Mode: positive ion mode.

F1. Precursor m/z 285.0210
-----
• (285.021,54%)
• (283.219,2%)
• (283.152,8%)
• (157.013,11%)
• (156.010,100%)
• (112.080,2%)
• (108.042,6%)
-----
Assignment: Tentatively Sulfaclozine, Nc1ccc(S(=O)(=O)Nc2cncc(Cl)n2)cc1 (C10H9ClN4O2S, [M+H]+). This scan alone may not settle the call. Observed at 2.6 min.
Possible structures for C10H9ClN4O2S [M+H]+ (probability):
- Sulfaclozine, Nc1ccc(S(=O)(=O)Nc2cncc(Cl)n2)cc1 (0.52)
- Sulfachloropyridazine, Nc1ccc(S(=O)(=O)Nc2ccc(Cl)nn2)cc1 (0.32)
- sulfachlorpyrazine, Nc1ccc(S(=O)(=O)Nc2cnc(Cl)cn2)cc1 (0.04)
- none of these (0.12)

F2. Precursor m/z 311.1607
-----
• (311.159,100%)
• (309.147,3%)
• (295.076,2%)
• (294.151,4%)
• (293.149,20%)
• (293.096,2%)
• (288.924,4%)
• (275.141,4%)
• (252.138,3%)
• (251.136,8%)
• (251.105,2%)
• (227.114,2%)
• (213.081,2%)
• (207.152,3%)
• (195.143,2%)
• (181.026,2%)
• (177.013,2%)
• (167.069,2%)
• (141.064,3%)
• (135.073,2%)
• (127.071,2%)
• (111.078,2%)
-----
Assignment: Best ion formula, uncertain: C15H23N2O5+. This ion alone may not settle the call. Observed at 2.6 min.
Fragment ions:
- 111.078: C7H11O+
- 141.064: C6H9N2O2+
- 167.069: C9H11O3+
- 181.026: C7H5N2O4+
- 251.136: C13H19N2O3+ loss of C2H4O2
- 293.149: C15H21N2O4+ loss of H2O
- 311.159: precursor

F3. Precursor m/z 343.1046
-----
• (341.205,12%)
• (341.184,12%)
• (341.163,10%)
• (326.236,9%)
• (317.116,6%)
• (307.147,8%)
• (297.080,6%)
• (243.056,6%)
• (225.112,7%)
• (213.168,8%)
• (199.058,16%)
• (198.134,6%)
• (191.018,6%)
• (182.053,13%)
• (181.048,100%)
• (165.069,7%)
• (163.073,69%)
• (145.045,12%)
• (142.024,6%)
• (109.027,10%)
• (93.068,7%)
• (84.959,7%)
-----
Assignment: Composition C15H19O9+; not identified further. This scan alone may not settle the call. Observed at 2.6 min.

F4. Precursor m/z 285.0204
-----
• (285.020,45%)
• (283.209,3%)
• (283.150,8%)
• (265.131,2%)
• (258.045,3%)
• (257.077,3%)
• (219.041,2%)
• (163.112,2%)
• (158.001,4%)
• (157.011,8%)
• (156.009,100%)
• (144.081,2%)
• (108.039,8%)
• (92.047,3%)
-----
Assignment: [M+H]+ of C10H9ClN4O2S, probably Sulfachloropyridazine, Nc1ccc(S(=O)(=O)Nc2ccc(Cl)nn2)cc1. Observed at 2.6 min.
Possible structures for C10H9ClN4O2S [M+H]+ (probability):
- Sulfachloropyridazine, Nc1ccc(S(=O)(=O)Nc2ccc(Cl)nn2)cc1 (0.75)
- Sulfaclozine, Nc1ccc(S(=O)(=O)Nc2cncc(Cl)n2)cc1 (0.15)
- none of these (0.10)

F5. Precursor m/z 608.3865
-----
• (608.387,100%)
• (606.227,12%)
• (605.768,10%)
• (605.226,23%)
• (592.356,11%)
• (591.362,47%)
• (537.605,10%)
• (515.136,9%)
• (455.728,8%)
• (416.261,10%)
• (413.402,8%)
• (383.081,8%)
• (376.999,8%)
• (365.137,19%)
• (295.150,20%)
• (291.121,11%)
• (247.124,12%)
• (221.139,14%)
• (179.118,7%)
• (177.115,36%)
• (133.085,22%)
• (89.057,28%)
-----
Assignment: Best ion formula, uncertain: C26H58NO14+. Observed at 2.7 min.

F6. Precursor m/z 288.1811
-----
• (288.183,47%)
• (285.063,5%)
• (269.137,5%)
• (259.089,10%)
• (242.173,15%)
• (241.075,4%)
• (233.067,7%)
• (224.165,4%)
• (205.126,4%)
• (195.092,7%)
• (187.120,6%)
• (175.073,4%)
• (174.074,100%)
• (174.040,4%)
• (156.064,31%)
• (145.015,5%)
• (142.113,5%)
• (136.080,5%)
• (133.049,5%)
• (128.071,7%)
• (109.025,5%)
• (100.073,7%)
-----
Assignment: C14H26NO5+; most likely C14H25NO5 as [M+H]+. No structure assigned. Class: Carboxylic acids and derivatives. This scan alone may not settle the call. Observed at 2.6 min.
Fragment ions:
- 128.071: C6H10NO2+
- 133.049: C5H9O4+
- 156.064: C7H10NO3+
- 174.040: C6H8NO5+
- 174.074: C7H12NO4+
- 224.165: C13H22NO2+ loss of CH2O2 + H2O
- 242.173: C13H24NO3+ loss of CH2O2

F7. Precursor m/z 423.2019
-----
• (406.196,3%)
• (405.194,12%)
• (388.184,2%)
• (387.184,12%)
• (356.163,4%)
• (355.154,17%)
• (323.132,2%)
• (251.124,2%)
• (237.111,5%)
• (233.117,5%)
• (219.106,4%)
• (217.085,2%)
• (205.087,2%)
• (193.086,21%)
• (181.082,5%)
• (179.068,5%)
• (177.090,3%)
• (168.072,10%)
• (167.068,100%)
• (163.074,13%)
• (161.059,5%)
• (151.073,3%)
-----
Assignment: Tentatively 5,5'-Dimethoxysecoisolariciresinol, COc1cc(CC(CO)C(CO)Cc2cc(OC)c(O)c(OC)c2)cc(OC)c1O (C22H30O8, [M+H]+). Observed at 2.7 min.
Fragment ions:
- 161.059: C10H9O2+
- 163.074: C10H11O2+
- 167.068: C9H11O3+
- 179.068: C10H11O3+
- 193.086: C11H13O3+
- 233.117: C14H17O3+
- 237.111: C13H17O4+
- 355.154: C21H23O5+ loss of CH8O3
Possible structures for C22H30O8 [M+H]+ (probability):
- 5,5'-Dimethoxysecoisolariciresinol, COc1cc(CC(CO)C(CO)Cc2cc(OC)c(O)c(OC)c2)cc(OC)c1O (0.58)
- none of these (0.42)

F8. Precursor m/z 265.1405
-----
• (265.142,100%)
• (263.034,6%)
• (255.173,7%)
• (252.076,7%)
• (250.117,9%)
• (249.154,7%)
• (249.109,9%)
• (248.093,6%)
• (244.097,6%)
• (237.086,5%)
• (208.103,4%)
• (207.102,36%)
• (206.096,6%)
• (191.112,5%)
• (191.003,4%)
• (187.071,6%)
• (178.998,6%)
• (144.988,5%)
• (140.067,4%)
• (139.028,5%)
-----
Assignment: Best ion formula, uncertain: C15H21O4+. This scan alone may not settle the call. Observed at 2.6 min.

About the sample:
Species: Homo sapiens
Instrument: maXis
Clinical group: healthy
Material: feces
Project: DrugMetabolism
MassIVE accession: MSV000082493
